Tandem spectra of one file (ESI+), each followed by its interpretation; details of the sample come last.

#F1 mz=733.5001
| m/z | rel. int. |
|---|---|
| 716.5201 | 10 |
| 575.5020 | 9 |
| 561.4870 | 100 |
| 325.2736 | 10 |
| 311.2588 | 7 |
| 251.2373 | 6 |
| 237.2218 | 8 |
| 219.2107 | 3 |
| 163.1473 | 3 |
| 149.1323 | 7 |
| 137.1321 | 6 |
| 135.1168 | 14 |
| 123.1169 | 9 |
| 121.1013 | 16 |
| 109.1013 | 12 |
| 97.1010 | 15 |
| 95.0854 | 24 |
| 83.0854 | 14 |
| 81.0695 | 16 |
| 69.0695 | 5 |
Ion formula probably C39H74O10P+. Elutes at 1155 s.
Fragment ions: 69.0695: C5H9+ | 81.0695: C6H9+ | 83.0854: C6H11+ | 95.0854: C7H11+ | 97.1010: C7H13+ | 109.1013: C8H13+ | 121.1013: C9H13+ | 123.1169: C9H15+ | 135.1168: C10H15+ | 137.1321: C10H17+ | 149.1323: C11H17+ | 237.2218: C16H29O+ | 251.2373: C17H31O+ | 311.2588: C19H35O3+ | 325.2736: C20H37O3+ | 561.4870: C36H65O4+ | 575.5020: C37H67O4+

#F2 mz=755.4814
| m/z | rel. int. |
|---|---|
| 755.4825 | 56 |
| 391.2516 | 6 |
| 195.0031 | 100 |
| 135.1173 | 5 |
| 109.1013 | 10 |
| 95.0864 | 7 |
Likely formula C39H73O10P ([M+Na]+, ion C39H73NaO10P+). Class: Glycerophospholipids. Elutes at 1159 s.
Fragment ions: 95.0864: C7H11+ | 109.1013: C8H13+ | 135.1173: C10H15+ | 195.0031: C3H9NaO6P+ | 755.4825: C39H73NaO10P+ (precursor)

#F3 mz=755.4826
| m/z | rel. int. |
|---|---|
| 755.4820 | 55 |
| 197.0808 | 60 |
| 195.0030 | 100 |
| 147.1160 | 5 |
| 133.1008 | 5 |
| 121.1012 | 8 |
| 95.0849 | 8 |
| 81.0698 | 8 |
Likely formula C39H73O10P ([M+Na]+, ion C39H73NaO10P+). Class: Glycerophospholipids. Elutes at 1161 s.
Fragment ions: 81.0698: C6H9+ | 95.0849: C7H11+ | 121.1012: C9H13+ | 133.1008: C10H13+ | 147.1160: C11H15+ | 195.0030: C3H9NaO6P+ | 197.0808: C10H13O4+ | 755.4820: C39H73NaO10P+ (precursor)

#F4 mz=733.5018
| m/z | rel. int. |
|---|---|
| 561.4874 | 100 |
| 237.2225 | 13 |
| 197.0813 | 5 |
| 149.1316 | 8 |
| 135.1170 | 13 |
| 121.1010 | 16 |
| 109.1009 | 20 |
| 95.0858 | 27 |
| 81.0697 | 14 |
Ion formula probably C39H74O10P+. Elutes at 1167 s.
Fragment ions: 81.0697: C6H9+ | 95.0858: C7H11+ | 109.1009: C8H13+ | 121.1010: C9H13+ | 135.1170: C10H15+ | 149.1316: C11H17+ | 197.0813: C10H13O4+ | 561.4874: C36H65O4+

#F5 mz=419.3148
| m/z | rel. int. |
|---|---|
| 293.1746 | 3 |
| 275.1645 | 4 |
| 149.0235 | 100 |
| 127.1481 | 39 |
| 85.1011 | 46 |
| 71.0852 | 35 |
Likely Diisononyl phthalate, CC(C)CCCCCCOC(=O)c1ccccc1C(=O)OCCCCCCC(C)C or a close isomer (C26H42O4, [M+H]+). Elutes at 1174 s.
Fragment ions: 71.0852: C5H11+ | 85.1011: C6H13+ | 127.1481: C9H19+ | 149.0235: C8H5O3+
Structure candidates for C26H42O4 [M+H]+, most likely first: Diisononyl phthalate, CC(C)CCCCCCOC(=O)c1ccccc1C(=O)OCCCCCCC(C)C, p=0.75 | Bis(3,5,5-trimethylhexyl) phthalate, CC(CCOC(=O)c1ccccc1C(=O)OCCC(C)CC(C)(C)C)CC(C)(C)C, p=0.08 | none of these, p=0.17

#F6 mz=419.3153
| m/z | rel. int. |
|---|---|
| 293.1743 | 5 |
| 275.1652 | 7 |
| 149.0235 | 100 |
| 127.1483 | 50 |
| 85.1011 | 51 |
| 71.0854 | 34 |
Likely Diisononyl phthalate, CC(C)CCCCCCOC(=O)c1ccccc1C(=O)OCCCCCCC(C)C or a close isomer (C26H42O4, [M+H]+). Elutes at 1177 s.
Fragment ions: 71.0854: C5H11+ | 85.1011: C6H13+ | 127.1483: C9H19+ | 149.0235: C8H5O3+ | 293.1743: C17H25O4+
Structure candidates for C26H42O4 [M+H]+, most likely first: Diisononyl phthalate, CC(C)CCCCCCOC(=O)c1ccccc1C(=O)OCCCCCCC(C)C, p=0.75 | Bis(3,5,5-trimethylhexyl) phthalate, CC(CCOC(=O)c1ccccc1C(=O)OCCC(C)CC(C)(C)C)CC(C)(C)C, p=0.08 | none of these, p=0.17

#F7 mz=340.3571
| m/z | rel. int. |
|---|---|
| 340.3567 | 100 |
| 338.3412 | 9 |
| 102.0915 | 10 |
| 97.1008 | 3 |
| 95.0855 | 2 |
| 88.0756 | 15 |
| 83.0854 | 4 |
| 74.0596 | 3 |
[M+H]+ of C22H45NO; a weak lead is Docosanamide, CCCCCCCCCCCCCCCCCCCCCC(N)=O or something close to it. Class: Fatty Acyls. Elutes at 1211 s.
Fragment ions: 74.0596: C3H8NO+ | 83.0854: C6H11+ | 88.0756: C4H10NO+ | 95.0855: C7H11+ | 97.1008: C7H13+ | 102.0915: C5H12NO+ | 340.3567: C22H46NO+ (precursor)
Structure candidates for C22H45NO [M+H]+, most likely first: Docosanamide, CCCCCCCCCCCCCCCCCCCCCC(N)=O, p=0.67 | none of these, p=0.33

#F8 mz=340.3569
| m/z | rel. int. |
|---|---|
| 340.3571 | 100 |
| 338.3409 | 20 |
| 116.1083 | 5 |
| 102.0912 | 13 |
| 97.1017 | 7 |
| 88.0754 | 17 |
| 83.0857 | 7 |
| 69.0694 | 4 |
Likely formula C22H45NO ([M+H]+, ion C22H46NO+). Elutes at 1219 s.
Fragment ions: 69.0694: C5H9+ | 83.0857: C6H11+ | 88.0754: C4H10NO+ | 97.1017: C7H13+ | 102.0912: C5H12NO+ | 340.3571: C22H46NO+ (precursor)
Structure candidates for C22H45NO [M+H]+, most likely first: Docosanamide, CCCCCCCCCCCCCCCCCCCCCC(N)=O, p=0.41 | none of these, p=0.59

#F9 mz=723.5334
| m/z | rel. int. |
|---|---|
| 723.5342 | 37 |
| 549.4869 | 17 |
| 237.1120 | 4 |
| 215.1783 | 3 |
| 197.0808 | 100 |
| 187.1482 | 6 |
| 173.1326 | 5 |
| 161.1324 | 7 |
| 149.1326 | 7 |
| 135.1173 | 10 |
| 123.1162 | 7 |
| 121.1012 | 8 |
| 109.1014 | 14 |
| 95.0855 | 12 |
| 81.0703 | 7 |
Candidate ion formulas, none certain: C49H71O4+ (91% of fragment height); C42H76O7P+ (91% of fragment height). If right, neutral C49H70O4, [M+H]+. Assuming C49H71O4+: fragments: 197.0808 C10H13O4+, 187.1482 C14H19+, 173.1326 C13H17+, 161.1324 C12H17+, 149.1326 C11H17+, 135.1173 C10H15+, 123.1162 C9H15+, 121.1012 C9H13+, 109.1014 C8H13+, 95.0855 C7H11+, 81.0703 C6H9+. Elutes at 1226 s.

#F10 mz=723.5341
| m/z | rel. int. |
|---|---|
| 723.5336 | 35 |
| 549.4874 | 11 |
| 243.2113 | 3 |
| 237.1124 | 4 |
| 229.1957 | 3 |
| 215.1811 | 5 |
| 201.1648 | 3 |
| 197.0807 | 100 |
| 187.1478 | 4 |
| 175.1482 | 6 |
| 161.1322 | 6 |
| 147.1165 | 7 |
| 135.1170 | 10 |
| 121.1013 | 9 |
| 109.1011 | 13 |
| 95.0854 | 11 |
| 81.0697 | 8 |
Small ions: 161.1322 C12H17+, 147.1165 C11H15+, 135.1170 C10H15+, 121.1013 C9H13+, 109.1011 C8H13+, 95.0854 C7H11+, 81.0697 C6H9+. Elutes at 1227 s.

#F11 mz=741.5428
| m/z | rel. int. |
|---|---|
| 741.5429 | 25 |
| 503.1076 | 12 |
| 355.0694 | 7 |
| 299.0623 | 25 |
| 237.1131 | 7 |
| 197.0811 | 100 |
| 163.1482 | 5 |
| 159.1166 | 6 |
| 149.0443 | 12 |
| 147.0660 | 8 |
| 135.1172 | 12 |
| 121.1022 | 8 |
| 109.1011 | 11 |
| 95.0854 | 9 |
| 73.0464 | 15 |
Small ions: 163.1482 C12H19+, 159.1166 C12H15+, 149.0443 C5H9O5+, 147.0660 C7H7N4+, 135.1172 C10H15+, 109.1011 C8H13+, 95.0854 C7H11+. Elutes at 1227 s.

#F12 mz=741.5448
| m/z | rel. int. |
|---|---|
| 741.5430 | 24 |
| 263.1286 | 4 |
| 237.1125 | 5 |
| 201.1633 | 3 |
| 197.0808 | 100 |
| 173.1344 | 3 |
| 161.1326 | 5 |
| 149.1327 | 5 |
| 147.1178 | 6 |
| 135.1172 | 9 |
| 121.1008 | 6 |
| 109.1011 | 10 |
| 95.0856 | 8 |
Small ions: 149.1327 C11H17+, 135.1172 C10H15+, 121.1008 C9H13+, 109.1011 C8H13+, 95.0856 C7H11+. Elutes at 1230 s.

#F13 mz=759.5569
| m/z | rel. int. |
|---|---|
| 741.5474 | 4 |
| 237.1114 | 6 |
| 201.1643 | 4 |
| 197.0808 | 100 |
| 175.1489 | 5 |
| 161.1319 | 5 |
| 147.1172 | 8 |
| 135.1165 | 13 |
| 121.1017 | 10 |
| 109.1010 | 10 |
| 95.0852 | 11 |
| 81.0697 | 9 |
Small ions: 161.1319 C12H17+, 147.1172 C11H15+, 135.1165 C10H15+, 109.1010 C8H13+, 95.0852 C7H11+, 81.0697 C6H9+. Elutes at 1234 s.

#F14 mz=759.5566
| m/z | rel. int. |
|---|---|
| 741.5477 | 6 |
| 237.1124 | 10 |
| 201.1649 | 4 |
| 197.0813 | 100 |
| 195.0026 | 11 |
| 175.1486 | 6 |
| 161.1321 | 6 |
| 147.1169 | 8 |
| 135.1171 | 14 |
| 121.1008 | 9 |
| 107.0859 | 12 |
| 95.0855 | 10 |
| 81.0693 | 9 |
Small ions: 161.1321 C12H17+, 147.1169 C11H15+, 135.1171 C10H15+, 121.1008 C9H13+, 107.0859 C8H11+, 95.0855 C7H11+. Elutes at 1236 s.

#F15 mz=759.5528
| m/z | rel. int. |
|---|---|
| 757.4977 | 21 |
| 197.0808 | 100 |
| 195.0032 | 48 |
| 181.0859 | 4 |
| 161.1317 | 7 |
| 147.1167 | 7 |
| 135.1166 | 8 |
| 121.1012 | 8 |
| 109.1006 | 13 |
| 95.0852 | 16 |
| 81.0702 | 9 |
Small ions: 147.1167 C11H15+, 135.1166 C10H15+, 121.1012 C9H13+, 95.0852 C7H11+, 81.0702 C6H9+. Elutes at 1244 s.

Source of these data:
Organism or sample type: Pseudoalteromonas
Mass spectrometer: impact II
Sample metadata: extract: Lyophilized; medium: broth; strain: Cnat2-18
Project: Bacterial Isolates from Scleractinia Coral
